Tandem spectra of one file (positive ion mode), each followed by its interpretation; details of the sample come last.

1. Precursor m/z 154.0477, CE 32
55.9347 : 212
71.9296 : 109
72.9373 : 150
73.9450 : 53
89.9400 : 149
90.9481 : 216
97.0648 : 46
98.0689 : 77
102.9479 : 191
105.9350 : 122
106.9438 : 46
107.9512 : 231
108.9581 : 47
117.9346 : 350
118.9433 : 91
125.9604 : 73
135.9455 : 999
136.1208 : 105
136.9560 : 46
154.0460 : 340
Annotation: Likely inorganic or metal-containing ion. The spectrum may be mixed. Retention time: 112 s.

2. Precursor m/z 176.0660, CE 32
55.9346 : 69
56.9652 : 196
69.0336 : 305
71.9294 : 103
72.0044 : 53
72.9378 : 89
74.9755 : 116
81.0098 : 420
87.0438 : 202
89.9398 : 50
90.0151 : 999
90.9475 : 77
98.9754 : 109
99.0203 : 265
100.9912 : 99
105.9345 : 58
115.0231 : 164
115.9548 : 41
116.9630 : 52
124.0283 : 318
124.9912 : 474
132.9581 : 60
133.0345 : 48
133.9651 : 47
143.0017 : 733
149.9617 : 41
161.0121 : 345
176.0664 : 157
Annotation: Likely inorganic or metal-containing ion. A better scan would help confirm this. The spectrum may be mixed. Retention time: 112 s.

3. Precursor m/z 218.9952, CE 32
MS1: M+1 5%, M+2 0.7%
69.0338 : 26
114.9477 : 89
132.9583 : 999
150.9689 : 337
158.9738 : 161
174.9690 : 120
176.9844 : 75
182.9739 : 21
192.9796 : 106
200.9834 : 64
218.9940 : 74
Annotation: Likely inorganic or metal-containing ion. Retention time: 112 s.

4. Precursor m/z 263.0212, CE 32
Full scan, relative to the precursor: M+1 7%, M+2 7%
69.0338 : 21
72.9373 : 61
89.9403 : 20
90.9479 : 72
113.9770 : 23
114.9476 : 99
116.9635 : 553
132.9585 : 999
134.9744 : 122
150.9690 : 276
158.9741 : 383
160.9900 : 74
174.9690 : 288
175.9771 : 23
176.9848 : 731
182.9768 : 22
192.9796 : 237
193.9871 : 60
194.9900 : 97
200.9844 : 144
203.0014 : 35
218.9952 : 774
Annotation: Likely inorganic or metal-containing ion. Retention time: 112 s.

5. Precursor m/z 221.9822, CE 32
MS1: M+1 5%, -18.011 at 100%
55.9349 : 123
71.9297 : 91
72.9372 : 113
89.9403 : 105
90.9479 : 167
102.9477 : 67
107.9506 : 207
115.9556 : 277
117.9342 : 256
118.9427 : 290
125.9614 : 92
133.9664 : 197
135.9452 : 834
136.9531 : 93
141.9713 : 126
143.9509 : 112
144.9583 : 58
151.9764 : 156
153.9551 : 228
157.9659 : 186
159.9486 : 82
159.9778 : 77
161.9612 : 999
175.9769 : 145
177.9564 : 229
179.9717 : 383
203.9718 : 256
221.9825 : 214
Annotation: Likely inorganic or metal-containing ion. Retention time: 112 s.

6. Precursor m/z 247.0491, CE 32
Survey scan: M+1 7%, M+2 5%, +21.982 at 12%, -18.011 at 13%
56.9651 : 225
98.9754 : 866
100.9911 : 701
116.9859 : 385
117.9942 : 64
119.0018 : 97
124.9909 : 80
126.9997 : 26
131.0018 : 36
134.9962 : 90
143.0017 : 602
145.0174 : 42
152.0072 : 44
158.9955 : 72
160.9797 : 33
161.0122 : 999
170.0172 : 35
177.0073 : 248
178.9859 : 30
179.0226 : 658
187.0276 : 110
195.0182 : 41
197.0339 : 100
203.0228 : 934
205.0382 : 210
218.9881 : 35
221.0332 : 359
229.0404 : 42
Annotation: Reads as calcium adduct ion (CaC8H15O6+). Retention time: 112 s.

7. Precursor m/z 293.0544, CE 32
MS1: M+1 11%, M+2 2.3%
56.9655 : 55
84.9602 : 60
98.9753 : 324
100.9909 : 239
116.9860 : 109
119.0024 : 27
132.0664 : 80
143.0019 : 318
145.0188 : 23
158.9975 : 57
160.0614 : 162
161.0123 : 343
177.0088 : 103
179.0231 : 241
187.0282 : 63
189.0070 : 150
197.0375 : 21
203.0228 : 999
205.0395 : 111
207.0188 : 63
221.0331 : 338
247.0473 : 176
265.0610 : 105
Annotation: Reads as calcium adduct ion (CaC9H17O8+). Retention time: 113 s.

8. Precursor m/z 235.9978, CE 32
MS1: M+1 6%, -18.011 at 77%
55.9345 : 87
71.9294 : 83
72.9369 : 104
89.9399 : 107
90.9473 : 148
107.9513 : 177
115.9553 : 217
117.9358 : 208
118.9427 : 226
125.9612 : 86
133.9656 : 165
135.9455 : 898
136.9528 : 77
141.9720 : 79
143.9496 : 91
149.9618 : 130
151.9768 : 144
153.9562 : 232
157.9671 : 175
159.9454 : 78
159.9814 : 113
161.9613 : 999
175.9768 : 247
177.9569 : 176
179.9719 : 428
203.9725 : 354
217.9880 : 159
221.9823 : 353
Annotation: Likely inorganic or metal-containing ion. Retention time: 113 s.

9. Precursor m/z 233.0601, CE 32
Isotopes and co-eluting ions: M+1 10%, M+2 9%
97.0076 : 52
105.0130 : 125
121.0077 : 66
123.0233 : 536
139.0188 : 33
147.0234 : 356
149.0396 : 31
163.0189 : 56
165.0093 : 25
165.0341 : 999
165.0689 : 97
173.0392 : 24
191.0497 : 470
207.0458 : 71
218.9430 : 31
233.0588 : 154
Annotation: Precursor loses C2H2O to 191.0497. Candidate ion formulas, none certain: C16H9O2+, score 0.74. Retention time: 113 s.

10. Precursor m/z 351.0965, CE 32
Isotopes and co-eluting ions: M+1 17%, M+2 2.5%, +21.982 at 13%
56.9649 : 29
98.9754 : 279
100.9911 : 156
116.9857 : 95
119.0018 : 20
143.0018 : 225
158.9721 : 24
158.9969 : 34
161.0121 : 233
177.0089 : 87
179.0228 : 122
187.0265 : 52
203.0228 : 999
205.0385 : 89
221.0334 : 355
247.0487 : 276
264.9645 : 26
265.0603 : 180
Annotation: Reads as calcium adduct ion (CaC12H23O9+). Retention time: 113 s.

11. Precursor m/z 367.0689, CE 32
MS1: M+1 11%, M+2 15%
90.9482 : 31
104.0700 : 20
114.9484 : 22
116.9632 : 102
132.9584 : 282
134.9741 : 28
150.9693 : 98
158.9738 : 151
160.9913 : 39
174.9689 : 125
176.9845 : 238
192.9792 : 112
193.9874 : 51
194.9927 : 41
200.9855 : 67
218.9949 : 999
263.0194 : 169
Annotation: Likely inorganic or metal-containing ion. Retention time: 113 s.

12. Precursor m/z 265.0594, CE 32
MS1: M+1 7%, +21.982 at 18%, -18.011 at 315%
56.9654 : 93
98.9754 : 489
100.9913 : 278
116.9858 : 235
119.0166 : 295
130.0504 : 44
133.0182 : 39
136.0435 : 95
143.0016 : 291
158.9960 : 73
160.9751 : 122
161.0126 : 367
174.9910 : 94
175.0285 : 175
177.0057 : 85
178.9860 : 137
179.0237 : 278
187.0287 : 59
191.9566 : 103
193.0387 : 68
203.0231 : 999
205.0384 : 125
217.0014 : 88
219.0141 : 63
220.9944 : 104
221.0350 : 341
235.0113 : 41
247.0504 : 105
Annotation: Reads as calcium adduct ion (CaC9H16NO4Na+). Retention time: 113 s.

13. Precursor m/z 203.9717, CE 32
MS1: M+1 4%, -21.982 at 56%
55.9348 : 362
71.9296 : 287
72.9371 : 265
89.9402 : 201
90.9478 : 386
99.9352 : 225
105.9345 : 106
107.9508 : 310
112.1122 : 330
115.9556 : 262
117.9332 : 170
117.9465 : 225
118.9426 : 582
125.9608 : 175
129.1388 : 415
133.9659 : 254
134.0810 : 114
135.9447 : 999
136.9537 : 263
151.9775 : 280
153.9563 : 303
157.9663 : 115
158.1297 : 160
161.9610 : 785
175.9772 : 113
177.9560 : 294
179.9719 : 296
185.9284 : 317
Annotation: Likely inorganic or metal-containing ion. Retention time: 114 s.

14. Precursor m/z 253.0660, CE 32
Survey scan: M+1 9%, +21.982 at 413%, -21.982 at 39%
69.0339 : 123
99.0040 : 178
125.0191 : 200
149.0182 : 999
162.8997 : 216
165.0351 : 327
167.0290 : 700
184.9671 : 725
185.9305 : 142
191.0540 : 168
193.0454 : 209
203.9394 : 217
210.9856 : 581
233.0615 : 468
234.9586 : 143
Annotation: Precursor loses C2H4O2 to 193.0454. Small ions: 69.0339 C4H5O+. Retention time: 114 s.

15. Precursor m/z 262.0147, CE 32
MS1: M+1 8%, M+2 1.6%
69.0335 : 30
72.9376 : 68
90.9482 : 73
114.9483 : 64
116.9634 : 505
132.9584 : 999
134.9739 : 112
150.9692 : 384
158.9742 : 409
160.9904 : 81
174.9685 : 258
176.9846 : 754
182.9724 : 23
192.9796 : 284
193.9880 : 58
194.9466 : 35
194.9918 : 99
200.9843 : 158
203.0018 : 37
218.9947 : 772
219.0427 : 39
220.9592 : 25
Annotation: Likely inorganic or metal-containing ion. Retention time: 114 s.

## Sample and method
Sample origin: Homo sapiens
MS platform: Thermo Q Exactive HF-X Orbitrap
Run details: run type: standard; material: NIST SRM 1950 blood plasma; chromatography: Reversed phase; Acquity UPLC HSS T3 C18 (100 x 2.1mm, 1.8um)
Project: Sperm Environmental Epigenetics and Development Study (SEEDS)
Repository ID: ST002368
